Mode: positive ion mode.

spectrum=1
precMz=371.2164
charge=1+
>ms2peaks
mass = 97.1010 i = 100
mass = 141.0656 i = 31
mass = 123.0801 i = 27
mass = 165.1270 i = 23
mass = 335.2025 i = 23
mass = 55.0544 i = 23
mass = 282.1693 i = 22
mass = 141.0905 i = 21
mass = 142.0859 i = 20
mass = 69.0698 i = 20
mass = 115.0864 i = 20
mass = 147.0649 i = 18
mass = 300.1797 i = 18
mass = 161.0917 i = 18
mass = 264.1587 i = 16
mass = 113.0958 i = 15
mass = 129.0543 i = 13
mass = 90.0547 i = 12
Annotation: Best ion formula, uncertain: C18H31N2O6+. This ion alone may not settle the call. (p = 0.60). RT = 199 s.
Assigned peaks: 55.0544 C4H7+; 69.0698 C5H9+; 90.0547 C3H8NO2+; 97.1010 C7H13+; 113.0958 C7H13O+; 115.0864 C5H11N2O+; 123.0801 C8H11O+; 129.0543 C6H9O3+; 141.0656 C6H9N2O2+; 141.0905 C8H13O2+; 142.0859 C7H12NO2+; 147.0649 C6H11O4+; 161.0917 C6H13N2O3+; 165.1270 C11H17O+; 264.1587 C15H22NO3+; 282.1693 C15H24NO4+; 300.1797 C15H26NO5+

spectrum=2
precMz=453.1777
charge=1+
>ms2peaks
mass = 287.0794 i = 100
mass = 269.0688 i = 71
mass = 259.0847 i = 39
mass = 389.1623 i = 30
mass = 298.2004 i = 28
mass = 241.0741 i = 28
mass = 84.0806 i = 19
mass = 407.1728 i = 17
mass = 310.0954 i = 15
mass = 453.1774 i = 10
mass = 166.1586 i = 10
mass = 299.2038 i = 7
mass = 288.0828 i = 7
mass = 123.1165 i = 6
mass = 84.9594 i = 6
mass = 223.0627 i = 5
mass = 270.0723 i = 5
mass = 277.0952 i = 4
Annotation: Losses from the precursor: CH2O2 to 407.1728, CH2O2 + H2O to 389.1623. By mass alone: 166.1586 C11H20N+, 123.1165 C9H15+, 84.0806 C5H10N+. Often a marker: 84.0806 (lysine or pipecolate immonium); isomers are possible. RT = 199 s

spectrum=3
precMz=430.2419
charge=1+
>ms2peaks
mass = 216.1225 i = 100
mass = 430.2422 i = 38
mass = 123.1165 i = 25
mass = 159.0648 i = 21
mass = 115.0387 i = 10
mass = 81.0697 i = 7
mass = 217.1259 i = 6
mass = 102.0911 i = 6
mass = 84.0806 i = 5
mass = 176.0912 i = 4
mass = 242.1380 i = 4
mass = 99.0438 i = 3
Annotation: Likely COC(=O)CCC(=O)OCCN1C(C)(C)CC(OC(=O)CCC(=O)OC)CC1(C)C (C21H35NO8, [M+H]+). Likely class: Carboxylic acids and derivatives. (p = 0.78). RT = 200 s.
Structure candidates for C21H35NO8 [M+H]+, most likely first: COC(=O)CCC(=O)OCCN1C(C)(C)CC(OC(=O)CCC(=O)OC)CC1(C)C 0.78; not listed 0.22
Assigned peaks: 81.0697 C6H9+; 84.0806 C5H10N+ tetrahydropyridinium (piperidine type); 102.0911 C5H12NO+; 115.0387 C5H7O3+ (*C(=O)CCC(=O)OC); 123.1165 C9H15+; 159.0648 C7H11O4+ (*CCOC(=O)CCC(=O)OC); 176.0912 C7H14NO4+; 216.1225 C10H18NO4+; 242.1380 C12H20NO4+; 430.2422 precursor

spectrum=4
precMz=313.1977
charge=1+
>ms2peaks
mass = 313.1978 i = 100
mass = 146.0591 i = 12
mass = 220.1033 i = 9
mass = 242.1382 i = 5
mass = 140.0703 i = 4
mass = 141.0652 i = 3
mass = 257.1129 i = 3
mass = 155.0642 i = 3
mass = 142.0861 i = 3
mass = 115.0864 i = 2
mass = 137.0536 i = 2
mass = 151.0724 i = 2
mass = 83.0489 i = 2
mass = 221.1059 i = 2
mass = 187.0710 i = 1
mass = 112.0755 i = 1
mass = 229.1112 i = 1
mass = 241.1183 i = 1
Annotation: Best ion formula, uncertain: C15H30NaO5+. This ion alone may not settle the call. RT = 202 s

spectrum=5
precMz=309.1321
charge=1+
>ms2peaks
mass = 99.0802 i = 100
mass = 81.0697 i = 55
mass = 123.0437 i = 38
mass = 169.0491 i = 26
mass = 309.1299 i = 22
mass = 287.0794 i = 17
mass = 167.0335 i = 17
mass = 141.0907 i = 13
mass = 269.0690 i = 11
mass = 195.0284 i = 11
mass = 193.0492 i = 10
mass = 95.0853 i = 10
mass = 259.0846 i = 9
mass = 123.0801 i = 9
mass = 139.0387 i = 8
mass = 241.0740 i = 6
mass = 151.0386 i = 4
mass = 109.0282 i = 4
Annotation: [M+H]+ of C16H20O6; best candidate, uncertain: 11-Hydroxycurvularin, CC1CCCC(O)CC(=O)c2c(O)cc(O)cc2CC(=O)O1. (p = 0.66). RT = 202 s.
Structure candidates for C16H20O6 [M+H]+, most likely first: 11-Hydroxycurvularin, CC1CCCC(O)CC(=O)c2c(O)cc(O)cc2CC(=O)O1 0.66; Curvulone C, CC1CCCC(CC(=O)c2c(O)cc(O)cc2CC(=O)O)O1 0.09; Sumalactone D, CC(O)C1CCCCC(=O)c2c(O)cc(O)cc2CC(=O)O1 0.04; not listed 0.21
Assigned peaks: 81.0697 C6H9+; 95.0853 C7H11+; 99.0802 C6H11O+; 109.0282 C6H5O2+; 123.0437 C7H7O2+; 123.0801 C8H11O+; 139.0387 C7H7O3+; 141.0907 C8H13O2+; 151.0386 C8H7O3+; 167.0335 C8H7O4+; 169.0491 C8H9O4+; 193.0492 C10H9O4+; 195.0284 C9H7O5+; 309.1299 precursor

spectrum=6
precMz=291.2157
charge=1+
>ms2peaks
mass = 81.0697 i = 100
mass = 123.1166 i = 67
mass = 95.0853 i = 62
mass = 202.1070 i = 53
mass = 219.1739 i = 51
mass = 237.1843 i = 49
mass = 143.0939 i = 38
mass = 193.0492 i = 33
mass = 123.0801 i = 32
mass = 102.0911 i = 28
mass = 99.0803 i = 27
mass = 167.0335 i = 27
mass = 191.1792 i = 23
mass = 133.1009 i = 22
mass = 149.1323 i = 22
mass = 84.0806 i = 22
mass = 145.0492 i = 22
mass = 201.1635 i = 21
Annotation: Losses from the precursor: 3 H2O to 237.1843. By mass alone: 149.1323 C11H17+, 133.1009 C10H13+, 123.1166 C9H15+, 102.0911 C5H12NO+, 99.0803 C6H11O+, 95.0853 C7H11+, 84.0806 C5H10N+, 81.0697 C6H9+. Often a marker: 84.0806 (lysine or pipecolate immonium); isomers are possible. RT = 202 s

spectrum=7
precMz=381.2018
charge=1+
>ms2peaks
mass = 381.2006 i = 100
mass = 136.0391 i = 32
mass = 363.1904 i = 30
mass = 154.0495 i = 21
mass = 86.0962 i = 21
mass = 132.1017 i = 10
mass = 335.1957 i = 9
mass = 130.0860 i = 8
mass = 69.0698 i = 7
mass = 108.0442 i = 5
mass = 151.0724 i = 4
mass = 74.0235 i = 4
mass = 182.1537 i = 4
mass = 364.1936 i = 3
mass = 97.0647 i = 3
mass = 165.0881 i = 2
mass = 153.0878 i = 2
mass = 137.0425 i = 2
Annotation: Losses from the precursor: H2O to 363.1904, CH2O2 to 335.1957. Tentative formulas, best first: C19H29N2O6+ 0.77. Top candidate: [M+H]+ of C19H28N2O6. Under C19H29N2O6+: fragment formulas: 363.1904 C19H27N2O5+, 335.1957 C18H27N2O4+, 182.1537 C11H20NO+, 154.0495 C7H8NO3+, 136.0391 C7H6NO2+, 132.1017 C6H14NO2+, 130.0860 C6H12NO2+, 108.0442 C6H6NO+, 97.0647 C6H9O+, 86.0962 C5H12N+, 74.0235 C2H4NO2+, 69.0698 C5H9+. RT = 203 s

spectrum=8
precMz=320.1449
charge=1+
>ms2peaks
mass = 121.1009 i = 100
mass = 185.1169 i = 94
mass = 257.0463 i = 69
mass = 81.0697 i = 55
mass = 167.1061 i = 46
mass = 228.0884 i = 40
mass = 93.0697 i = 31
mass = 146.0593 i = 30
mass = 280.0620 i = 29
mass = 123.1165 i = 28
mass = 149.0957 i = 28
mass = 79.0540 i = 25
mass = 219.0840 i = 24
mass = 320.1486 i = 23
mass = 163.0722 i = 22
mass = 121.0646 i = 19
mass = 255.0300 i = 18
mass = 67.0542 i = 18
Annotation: By mass alone: 149.0957 C10H13O+, 123.1165 C9H15+, 121.0646 C8H9O+, 93.0697 C7H9+, 81.0697 C6H9+, 79.0540 C6H7+, 67.0542 C5H7+. RT = 204 s

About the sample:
Organism or sample type: Alternaria
Instrument: Q Exactive
Run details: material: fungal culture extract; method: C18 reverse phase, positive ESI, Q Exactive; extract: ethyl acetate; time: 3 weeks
Dataset: Chemical and Genetic Fungal Diversity
